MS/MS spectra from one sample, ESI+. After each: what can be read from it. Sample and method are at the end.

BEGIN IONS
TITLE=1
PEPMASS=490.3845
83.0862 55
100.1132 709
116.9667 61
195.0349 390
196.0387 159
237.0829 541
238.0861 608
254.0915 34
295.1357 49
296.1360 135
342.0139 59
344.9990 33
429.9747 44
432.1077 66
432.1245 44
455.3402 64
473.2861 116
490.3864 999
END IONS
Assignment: Fragments with one fitting formula: 100.1132 C6H14N+, 83.0862 C6H11+. Formula: undetermined. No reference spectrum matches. It comes off at 1048 s.

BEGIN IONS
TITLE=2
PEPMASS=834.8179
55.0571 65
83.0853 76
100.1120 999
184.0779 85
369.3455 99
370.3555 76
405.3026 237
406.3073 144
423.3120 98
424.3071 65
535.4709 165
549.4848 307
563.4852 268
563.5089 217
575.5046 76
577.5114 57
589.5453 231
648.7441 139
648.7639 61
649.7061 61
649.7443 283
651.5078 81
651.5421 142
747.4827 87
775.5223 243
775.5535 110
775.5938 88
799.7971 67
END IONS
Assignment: Fragments with one fitting formula: 100.1120 C6H14N+, 83.0853 C6H11+. Formula: undetermined. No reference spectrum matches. It comes off at 723 s.

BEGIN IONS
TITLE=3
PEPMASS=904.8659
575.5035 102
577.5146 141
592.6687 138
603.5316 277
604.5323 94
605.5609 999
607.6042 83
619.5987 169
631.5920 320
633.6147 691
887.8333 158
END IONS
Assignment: Best ion formula, uncertain: C58H114NO5+. It comes off at 685 s.

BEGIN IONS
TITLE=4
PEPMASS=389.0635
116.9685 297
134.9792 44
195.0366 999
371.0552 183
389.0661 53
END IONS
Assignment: The ion at 195.0366 would be the monomer if this is a proton-bound dimer. Precursor loses H2O to 371.0552. Formula: undetermined. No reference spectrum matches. It comes off at 694 s.

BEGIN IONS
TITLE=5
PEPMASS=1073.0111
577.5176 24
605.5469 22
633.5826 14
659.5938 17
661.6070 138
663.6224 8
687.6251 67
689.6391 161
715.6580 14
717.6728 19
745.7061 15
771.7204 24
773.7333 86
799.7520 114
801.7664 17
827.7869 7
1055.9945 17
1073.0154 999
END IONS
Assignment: Ion formula C69H134NO6+; adduct and structure open. Class: Glycerolipids. It comes off at 753 s.
Annotated peaks: m/z 605.5469 C39H73O4+; m/z 633.5826 C41H77O4+; m/z 659.5938 C43H79O4+; m/z 687.6251 C45H83O4+; m/z 715.6580 C47H87O4+; m/z 717.6728 C47H89O4+; m/z 745.7061 C49H93O4+; m/z 771.7204 C51H95O4+; m/z 773.7333 C51H97O4+; m/z 799.7520 C53H99O4+; m/z 801.7664 C53H101O4+; m/z 827.7869 C55H103O4+; m/z 1055.9945 C69H131O6+ loss of NH3; m/z 1073.0154 C69H134NO6+ (precursor)

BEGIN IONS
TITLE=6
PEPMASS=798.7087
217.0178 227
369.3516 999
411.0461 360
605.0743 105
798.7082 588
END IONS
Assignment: Probably CE 28:6, C55H88O2, as [M+NH4]+. It comes off at 677 s.
Annotated peaks: m/z 369.3516 C27H45+; m/z 798.7082 C55H92NO2+ (precursor)

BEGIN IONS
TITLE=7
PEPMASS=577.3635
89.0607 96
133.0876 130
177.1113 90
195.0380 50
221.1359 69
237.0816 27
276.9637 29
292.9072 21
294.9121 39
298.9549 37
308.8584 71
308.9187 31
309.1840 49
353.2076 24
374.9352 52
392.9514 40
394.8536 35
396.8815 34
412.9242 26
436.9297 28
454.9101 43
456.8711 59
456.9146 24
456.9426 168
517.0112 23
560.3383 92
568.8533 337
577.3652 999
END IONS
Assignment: Precursor loses NH3 to 560.3383. Fragments with one fitting formula: 89.0607 C4H9O2+. Often a marker: 89.0607 (polyethylene glycol unit); isomers are possible. Formula: undetermined. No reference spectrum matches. It comes off at 1084 s.

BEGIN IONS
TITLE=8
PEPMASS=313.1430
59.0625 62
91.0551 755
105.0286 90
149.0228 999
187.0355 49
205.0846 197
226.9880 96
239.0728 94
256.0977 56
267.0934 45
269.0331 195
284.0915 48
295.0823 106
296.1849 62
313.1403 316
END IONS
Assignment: Tentative formulas, best first: C19H21O4+ (41% of fragment height). If right, neutral C19H20O4, [M+H]+. Assuming C19H21O4+: assigned ions: 205.0846 C12H13O3+, 149.0228 C8H5O3+, 91.0551 C7H7+. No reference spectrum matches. It comes off at 752 s.

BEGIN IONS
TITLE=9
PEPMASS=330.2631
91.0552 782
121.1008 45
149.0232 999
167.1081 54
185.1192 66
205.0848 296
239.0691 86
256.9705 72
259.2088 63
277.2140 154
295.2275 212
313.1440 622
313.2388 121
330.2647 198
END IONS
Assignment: Ion formula C18H36NO4+; adduct and structure open. It comes off at 1108 s.

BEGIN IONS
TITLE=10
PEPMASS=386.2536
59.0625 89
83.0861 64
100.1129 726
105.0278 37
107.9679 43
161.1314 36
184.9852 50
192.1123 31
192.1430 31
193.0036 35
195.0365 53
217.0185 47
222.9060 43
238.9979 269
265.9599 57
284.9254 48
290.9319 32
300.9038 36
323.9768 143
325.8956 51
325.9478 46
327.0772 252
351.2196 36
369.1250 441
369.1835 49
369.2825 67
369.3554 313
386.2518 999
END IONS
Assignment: Fragments with one fitting formula: 100.1129 C6H14N+, 83.0861 C6H11+. Formula: undetermined. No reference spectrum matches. It comes off at 777 s.

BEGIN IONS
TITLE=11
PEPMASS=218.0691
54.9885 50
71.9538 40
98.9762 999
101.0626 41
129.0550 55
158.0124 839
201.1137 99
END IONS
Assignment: Likely calcium adduct ion: CaC7H16NO4+. It comes off at 736 s.

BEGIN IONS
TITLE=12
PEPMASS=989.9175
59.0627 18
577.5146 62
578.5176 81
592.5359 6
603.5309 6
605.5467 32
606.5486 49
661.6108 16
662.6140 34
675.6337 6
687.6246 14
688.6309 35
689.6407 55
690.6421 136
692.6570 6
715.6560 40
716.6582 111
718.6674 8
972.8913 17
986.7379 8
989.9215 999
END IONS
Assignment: Best ion formula, uncertain: C62H121N2O6+. This ion alone may not settle the call. It comes off at 688 s.
Annotated peaks: m/z 577.5146 C32H69N2O6+; m/z 578.5176 C36H68NO4+; m/z 606.5486 C38H72NO4+; m/z 675.6337 C44H83O4+; m/z 690.6421 C44H84NO4+; m/z 692.6570 C44H86NO4+; m/z 716.6582 C46H86NO4+; m/z 718.6674 C46H88NO4+; m/z 972.8913 C62H118NO6+ loss of NH3; m/z 989.9215 C62H121N2O6+ (precursor)

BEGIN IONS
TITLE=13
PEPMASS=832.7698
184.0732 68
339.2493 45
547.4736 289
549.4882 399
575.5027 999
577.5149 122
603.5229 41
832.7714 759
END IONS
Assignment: Ion C53H102NO5+, likely [M+NH4]+ of C53H98O5; structure open. Class: Glycerolipids. It comes off at 647 s.
Annotated peaks: m/z 547.4736 C35H63O4+; m/z 549.4882 C35H65O4+; m/z 575.5027 C37H67O4+; m/z 832.7714 C53H102NO5+ (precursor)

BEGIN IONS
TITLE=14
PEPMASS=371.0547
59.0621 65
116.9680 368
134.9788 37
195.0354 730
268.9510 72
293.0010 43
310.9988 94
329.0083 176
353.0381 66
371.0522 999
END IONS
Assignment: Reads as metal adduct ion. It comes off at 1082 s.

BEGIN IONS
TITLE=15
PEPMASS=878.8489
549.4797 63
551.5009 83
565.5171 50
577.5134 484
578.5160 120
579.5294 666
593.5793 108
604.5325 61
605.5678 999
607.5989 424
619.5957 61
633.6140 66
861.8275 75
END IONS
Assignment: Best ion formula, uncertain: C56H112NO5+. It comes off at 684 s.

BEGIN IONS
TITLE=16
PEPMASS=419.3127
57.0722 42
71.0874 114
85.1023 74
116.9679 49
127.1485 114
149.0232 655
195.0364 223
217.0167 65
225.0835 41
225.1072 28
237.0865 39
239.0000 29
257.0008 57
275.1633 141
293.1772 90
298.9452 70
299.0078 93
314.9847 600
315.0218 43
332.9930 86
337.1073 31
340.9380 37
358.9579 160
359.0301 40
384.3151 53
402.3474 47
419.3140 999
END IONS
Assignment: [M+H]+ of C26H42O4; probably Diisononyl phthalate, CC(C)CCCCCCOC(=O)c1ccccc1C(=O)OCCCCCCC(C)C or a near isomer. It comes off at 1057 s.

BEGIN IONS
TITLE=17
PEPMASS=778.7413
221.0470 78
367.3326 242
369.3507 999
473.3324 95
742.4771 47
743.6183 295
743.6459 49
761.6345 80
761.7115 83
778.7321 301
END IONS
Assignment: Formula: undetermined. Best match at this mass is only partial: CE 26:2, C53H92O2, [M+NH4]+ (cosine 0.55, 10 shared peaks). It comes off at 734 s.

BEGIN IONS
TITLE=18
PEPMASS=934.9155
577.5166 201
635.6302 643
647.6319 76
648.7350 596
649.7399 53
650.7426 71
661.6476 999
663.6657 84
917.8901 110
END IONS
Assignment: Best ion formula, uncertain: C60H120NO5+. It comes off at 721 s.
Annotated peaks: m/z 635.6302 C42H83O3+; m/z 647.6319 C43H83O3+; m/z 648.7350 C45H94N+; m/z 661.6476 C44H85O3+; m/z 663.6657 C44H87O3+; m/z 917.8901 C60H117O5+ loss of NH3

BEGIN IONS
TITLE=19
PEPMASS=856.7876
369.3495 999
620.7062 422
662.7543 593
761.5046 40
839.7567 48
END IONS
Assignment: Best ion formula, uncertain: C59H102NO2+. Class: Steroids and steroid derivatives. It comes off at 734 s.
Annotated peaks: m/z 369.3495 C27H45+; m/z 620.7062 C43H90N+

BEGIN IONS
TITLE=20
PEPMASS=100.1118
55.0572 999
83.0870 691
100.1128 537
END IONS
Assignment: Ion formula C6H14N+; adduct and structure open. It comes off at 1096 s.

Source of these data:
Organism or sample type: Homo sapiens
This injection: method: positive mode QTOF; strain: HepG2; material: cultured liver cells
Study: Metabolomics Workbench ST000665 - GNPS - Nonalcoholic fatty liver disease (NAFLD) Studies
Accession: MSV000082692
